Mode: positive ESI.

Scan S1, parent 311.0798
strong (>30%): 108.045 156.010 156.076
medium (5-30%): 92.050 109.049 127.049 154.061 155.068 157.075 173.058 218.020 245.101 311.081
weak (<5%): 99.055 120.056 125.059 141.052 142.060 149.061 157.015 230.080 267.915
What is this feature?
[M+H]+ of C12H14N4O4S, probably Sulfadimethoxine, COc1cc(NS(=O)(=O)c2ccc(N)cc2)nc(OC)n1. Estimated probability 0.78. RT 231 s.
Structure candidates for C12H14N4O4S [M+H]+, most likely first: Sulfadimethoxine, COc1cc(NS(=O)(=O)c2ccc(N)cc2)nc(OC)n1: 78% | sulphamoprine, COc1cc(OC)nc(NS(=O)(=O)c2ccc(N)cc2)n1: 9% | Sulfadoxine, COc1ncnc(NS(=O)(=O)c2ccc(N)cc2)c1OC: 5% | something else: 8%
Peak formulas, by exact mass: 92.050: C6H6N+ (piece *c1ccc(N)cc1) | 108.045: C6H6NO+ | 120.056: C6H6N3+ | 125.059: C7H9O2+ | 127.049: C5H7N2O2+ | 154.061: C6H8N3O2+ (piece *Nc1cc(OC)nc(OC)n1) | 156.010: C4H4N4OS+• | 156.076: C6H10N3O2+ (piece *Nc1cc(OC)nc(OC)n1) | 311.081: C12H15N4O4S+ precursor

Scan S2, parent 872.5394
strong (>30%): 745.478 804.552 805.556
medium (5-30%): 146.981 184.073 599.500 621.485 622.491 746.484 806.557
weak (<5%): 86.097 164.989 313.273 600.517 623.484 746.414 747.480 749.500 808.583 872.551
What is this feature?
Tentative composition C47H80NNaO10P+. This ion alone may not settle the call. Estimated probability 0.64. RT 538 s.

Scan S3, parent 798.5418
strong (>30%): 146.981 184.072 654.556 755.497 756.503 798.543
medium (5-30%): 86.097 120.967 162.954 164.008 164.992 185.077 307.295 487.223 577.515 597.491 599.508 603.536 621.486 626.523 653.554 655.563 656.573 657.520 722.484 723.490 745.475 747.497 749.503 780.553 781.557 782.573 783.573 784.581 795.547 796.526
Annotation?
Mass differences fit C2H8NO4P to 657.520. No confident formula. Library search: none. RT 576 s.

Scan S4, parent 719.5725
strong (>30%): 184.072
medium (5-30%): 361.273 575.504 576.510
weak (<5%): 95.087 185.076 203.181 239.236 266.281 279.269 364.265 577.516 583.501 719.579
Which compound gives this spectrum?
Likely formula C39H79N2O7P ([M+H]+, ion C39H80N2O7P+). Estimated probability 0.78. RT 419 s.
Peak formulas, by exact mass: 361.273: C23H37O3+ | 576.510: C33H71NO4P+ | 719.579: C39H80N2O7P+ precursor

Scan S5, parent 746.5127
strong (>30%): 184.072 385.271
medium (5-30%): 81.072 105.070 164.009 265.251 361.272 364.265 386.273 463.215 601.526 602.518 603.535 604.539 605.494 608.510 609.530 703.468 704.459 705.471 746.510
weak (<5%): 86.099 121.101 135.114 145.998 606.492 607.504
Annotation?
Tentative composition C41H74NNaO7P+. Estimated probability 0.59. RT 411 s.
Peak formulas, by exact mass: 105.070: C8H9+ | 121.101: C9H13+ | 145.998: C2H6NNaO3P+ | 164.009: C2H8NNaO4P+ | 265.251: C16H34NaO+ | 364.265: C25H34NO+ | 602.518: C38H68NO4+ | 606.492: C40H64NO3+ | 703.468: C39H69NaO7P+ | 704.459: C38H68NNaO7P+ | 746.510: C41H74NNaO7P+ precursor

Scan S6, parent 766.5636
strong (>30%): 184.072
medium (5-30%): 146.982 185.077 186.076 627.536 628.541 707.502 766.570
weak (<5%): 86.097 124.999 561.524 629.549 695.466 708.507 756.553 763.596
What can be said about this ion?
Likely formula C40H80NO10P ([M+H]+, ion C40H81NO10P+). Class: Glycerophospholipids. Estimated probability 0.84. RT 554 s.
Peak formulas, by exact mass: 86.097: C5H12N+

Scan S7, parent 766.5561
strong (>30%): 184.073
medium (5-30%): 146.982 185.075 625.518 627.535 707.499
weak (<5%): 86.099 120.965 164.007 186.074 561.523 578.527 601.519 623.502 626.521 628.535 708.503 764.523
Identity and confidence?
Likely formula C40H80NO10P ([M+H]+, ion C40H81NO10P+). Estimated probability 0.83. RT 514 s.
Peak formulas, by exact mass: 625.518: C34H74O7P+

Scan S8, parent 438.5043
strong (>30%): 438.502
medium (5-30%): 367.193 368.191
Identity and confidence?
Tentative composition C30H64N+. A better scan would help confirm this. RT 457 s.

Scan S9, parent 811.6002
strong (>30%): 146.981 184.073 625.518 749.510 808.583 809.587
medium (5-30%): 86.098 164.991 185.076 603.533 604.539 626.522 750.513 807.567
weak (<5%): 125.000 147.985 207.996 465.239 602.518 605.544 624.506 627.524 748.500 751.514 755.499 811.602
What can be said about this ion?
Tentative composition C46H85NO8P+. What was isolated is the M+1 isotope of that ion. RT 578 s.

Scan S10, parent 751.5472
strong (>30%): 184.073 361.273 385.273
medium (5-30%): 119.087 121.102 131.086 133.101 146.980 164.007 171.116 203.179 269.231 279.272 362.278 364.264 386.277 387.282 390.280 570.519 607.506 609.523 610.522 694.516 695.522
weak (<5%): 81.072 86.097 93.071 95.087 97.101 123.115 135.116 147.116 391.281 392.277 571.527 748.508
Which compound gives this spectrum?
The ion is C43H77NO7P+. What was isolated is the M+1 isotope of that ion. Estimated probability 0.94. RT 440 s.

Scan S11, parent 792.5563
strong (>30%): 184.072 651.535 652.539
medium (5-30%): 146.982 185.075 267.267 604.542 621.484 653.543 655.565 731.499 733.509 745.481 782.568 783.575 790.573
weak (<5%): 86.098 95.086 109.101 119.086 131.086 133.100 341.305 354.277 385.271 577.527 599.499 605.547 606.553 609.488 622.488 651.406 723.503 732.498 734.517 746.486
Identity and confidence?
The ion is C45H79NO8P+. Class: Glycerophospholipids. A better scan would help confirm this. Estimated probability 0.93. RT 536 s.
Peak formulas, by exact mass: 267.267: C18H35O+ | 341.305: C21H41O3+ | 651.535: C43H71O4+ | 655.565: C43H75O4+ | 731.499: C43H72O7P+

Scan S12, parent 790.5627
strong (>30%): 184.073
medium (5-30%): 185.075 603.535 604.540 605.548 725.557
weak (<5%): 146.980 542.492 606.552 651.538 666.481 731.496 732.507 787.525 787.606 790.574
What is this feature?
Likely formula C42H80NO10P ([M+H]+, ion C42H81NO10P+). A better scan would help confirm this. Estimated probability 0.76. RT 490 s.
Peak formulas, by exact mass: 603.535: C39H71O4+ | 605.548: C39H73O4+

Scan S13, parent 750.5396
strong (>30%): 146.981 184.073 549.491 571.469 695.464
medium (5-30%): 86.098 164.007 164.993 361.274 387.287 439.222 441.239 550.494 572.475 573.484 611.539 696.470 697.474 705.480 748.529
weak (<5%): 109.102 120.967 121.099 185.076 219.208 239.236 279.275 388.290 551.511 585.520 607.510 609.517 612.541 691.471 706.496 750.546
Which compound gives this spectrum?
Tentative composition C43H77NO7P+. A better scan would help confirm this. RT 557 s.

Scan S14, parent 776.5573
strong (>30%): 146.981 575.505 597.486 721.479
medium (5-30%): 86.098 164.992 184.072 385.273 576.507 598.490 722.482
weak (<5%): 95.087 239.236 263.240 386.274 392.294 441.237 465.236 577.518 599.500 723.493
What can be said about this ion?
Tentative composition C45H79NO7P+. This ion alone may not settle the call. Much of the strong signal is not assigned to this ion. RT 572 s.

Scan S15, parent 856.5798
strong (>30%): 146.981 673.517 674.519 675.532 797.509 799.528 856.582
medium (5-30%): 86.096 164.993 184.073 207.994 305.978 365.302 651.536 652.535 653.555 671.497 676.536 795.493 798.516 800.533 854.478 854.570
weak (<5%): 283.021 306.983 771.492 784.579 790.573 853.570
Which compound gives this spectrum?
The ion is C48H84NNaO8P+. Estimated probability 0.97. RT 558 s.
Peak formulas, by exact mass: 86.096: C5H12N+ | 164.993: C2H7NaO5P+ | 365.302: C21H42NaO3+ | 771.492: C43H73NaO8P+ | 797.509: C45H75NaO8P+ | 799.528: C45H77NaO8P+ | 856.582: C48H84NNaO8P+ precursor

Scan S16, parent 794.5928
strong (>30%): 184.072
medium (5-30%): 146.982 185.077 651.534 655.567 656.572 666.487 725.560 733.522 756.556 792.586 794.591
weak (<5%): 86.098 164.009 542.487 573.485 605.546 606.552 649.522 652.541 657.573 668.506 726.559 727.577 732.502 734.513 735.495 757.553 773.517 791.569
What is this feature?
A weak lead: PC 34:0;O2, C42H84NO10P, [M+H]+. A better scan would help confirm this. Estimated probability 0.56. RT 516 s.
Peak formulas, by exact mass: 651.534: C36H76O7P+

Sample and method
Source: Mus musculus
Acquired on: impact
Preparation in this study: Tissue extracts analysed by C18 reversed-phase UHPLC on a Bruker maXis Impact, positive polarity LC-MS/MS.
Treatment: Candida colonization
Material: cervix
Method: C18 RP-UHPLC positive maXis Impact
Accession: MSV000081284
